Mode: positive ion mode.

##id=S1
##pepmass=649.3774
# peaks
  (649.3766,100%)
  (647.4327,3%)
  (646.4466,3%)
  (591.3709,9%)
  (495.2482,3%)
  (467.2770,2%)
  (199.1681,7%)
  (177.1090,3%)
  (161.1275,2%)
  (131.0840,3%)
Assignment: Best ion formula, uncertain: C30H58NaO13+. This scan alone may not settle the call. Elutes at 336 s.

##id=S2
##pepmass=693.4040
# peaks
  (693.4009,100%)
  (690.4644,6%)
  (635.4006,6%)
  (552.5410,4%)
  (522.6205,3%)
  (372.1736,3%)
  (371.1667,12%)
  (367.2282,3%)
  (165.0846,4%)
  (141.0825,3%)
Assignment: Best ion formula, uncertain: C32H62NaO14+. This ion alone may not settle the call. Elutes at 336 s.

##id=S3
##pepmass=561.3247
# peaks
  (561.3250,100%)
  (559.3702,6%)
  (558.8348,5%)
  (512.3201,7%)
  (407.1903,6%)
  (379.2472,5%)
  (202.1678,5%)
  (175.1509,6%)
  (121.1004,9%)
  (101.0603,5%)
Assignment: Best ion formula, uncertain: C26H50NaO11+. This scan alone may not settle the call. Elutes at 337 s.

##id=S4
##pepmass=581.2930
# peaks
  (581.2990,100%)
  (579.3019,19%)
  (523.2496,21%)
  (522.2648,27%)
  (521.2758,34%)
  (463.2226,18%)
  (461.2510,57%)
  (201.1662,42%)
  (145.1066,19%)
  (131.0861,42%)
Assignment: Low-mass fragments fit 131.0861 C10H11+. No confident formula. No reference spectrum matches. Elutes at 328 s.

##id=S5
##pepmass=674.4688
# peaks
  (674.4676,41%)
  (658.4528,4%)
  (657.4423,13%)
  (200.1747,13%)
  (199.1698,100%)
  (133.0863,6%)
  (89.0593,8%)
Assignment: [M+NH4]+ of C32H64O13, probably CCCCCCCCCC(=O)OCCOCCOCCOCCOCCOCCOCCOCCOCCOCCOCCO. Elutes at 335 s.
Possible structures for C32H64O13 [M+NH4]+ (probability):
CCCCCCCCCC(=O)OCCOCCOCCOCCOCCOCCOCCOCCOCCOCCOCCO: 75%
not listed: 25%
Peak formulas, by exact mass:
89.0593: C4H9O2+ (*CCOCCO)
133.0863: C6H13O3+ (*CCOCCOCCO)
199.1698: C12H23O2+ (*CCOC(=O)CCCCCCCCC)
657.4423: C32H65O13+ loss of NH3
674.4676: C32H68NO13+ precursor

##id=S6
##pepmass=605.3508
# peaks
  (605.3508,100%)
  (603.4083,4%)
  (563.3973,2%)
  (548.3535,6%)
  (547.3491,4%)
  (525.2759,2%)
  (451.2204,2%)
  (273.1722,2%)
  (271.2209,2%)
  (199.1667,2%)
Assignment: Ion formula C28H54NaO12+; adduct and structure open. This scan alone may not settle the call. Elutes at 336 s.

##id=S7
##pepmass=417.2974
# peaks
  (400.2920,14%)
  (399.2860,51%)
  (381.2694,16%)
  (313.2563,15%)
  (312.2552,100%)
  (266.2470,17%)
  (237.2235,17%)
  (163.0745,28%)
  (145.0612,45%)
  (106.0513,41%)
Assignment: Best ion formula, uncertain: C21H41N2O6+. This scan alone may not settle the call. Elutes at 336 s.

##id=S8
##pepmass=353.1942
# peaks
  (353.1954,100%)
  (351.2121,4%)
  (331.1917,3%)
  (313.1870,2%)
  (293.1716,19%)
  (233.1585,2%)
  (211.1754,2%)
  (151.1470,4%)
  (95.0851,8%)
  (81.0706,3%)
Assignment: Neutral losses: C2H4O2 to 293.1716. Low-mass fragments fit 151.1470 C11H19+, 95.0851 C7H11+, 81.0706 C6H9+. No confident formula. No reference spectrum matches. Elutes at 329 s.

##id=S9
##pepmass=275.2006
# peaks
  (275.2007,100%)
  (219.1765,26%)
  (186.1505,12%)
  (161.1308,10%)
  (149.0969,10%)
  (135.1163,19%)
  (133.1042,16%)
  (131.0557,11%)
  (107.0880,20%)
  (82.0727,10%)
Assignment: Best ion formula, uncertain: C18H27O2+. This scan alone may not settle the call. Elutes at 340 s.

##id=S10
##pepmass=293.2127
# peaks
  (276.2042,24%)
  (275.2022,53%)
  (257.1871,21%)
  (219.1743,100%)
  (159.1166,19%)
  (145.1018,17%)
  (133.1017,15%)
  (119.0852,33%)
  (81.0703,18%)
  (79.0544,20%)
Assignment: Best ion formula, uncertain: C18H29O3+. This scan alone may not settle the call. Elutes at 340 s.
Peak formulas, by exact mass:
79.0544: C6H7+
81.0703: C6H9+
119.0852: C9H11+ loss of C9H18O3
133.1017: C10H13+ loss of C8H16O3
145.1018: C11H13+ loss of C7H16O3
159.1166: C12H15+ loss of C6H14O3
219.1743: C15H23O+ loss of C3H6O2

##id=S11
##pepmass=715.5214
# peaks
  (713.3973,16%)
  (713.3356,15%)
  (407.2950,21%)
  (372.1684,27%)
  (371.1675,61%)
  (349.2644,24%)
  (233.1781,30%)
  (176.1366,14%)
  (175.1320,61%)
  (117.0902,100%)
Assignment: Best ion formula, uncertain: C36H75O13+. Elutes at 328 s.

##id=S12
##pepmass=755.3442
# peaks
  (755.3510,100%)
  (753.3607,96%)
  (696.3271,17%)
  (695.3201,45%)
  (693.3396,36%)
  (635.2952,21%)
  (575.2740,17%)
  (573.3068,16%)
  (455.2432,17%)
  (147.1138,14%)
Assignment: Neutral losses: C2H4O2 to 695.3201. No confident formula. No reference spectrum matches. Elutes at 341 s.

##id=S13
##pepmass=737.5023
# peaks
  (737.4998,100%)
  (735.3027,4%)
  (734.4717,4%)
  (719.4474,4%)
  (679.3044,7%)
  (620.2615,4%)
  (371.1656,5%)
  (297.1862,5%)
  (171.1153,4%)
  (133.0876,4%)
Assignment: Best ion formula, uncertain: C36H74NaO13+. This ion alone may not settle the call. Elutes at 328 s.

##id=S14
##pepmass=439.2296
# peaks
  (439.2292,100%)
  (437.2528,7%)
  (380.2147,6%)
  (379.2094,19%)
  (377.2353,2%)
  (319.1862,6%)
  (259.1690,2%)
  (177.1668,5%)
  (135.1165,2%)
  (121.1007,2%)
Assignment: Best ion formula, uncertain: C21H36NaO8+. This scan alone may not settle the call. Elutes at 339 s.
Peak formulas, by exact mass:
121.1007: C9H13+
135.1165: C10H15+
319.1862: C17H28NaO4+ loss of C4H8O4
379.2094: C19H32NaO6+ loss of C2H4O2
439.2292: C21H36NaO8+ precursor

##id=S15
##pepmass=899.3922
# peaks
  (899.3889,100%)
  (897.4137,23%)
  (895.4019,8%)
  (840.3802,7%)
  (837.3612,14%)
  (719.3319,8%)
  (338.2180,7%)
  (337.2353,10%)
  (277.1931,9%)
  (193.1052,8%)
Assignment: Best ion formula, uncertain: C41H64NaO20+. This scan alone may not settle the call. Elutes at 338 s.
Peak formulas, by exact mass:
840.3802: C41H60O18+•
899.3889: C41H64NaO20+ precursor

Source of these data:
Sample origin: Homo sapiens
Acquired on: maXis
Study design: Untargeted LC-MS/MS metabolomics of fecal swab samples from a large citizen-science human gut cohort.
Clinical group: unhealthy (not otherwise specified)
Material: feces
Extract: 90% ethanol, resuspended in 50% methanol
Study: AmericanGut3K dataset
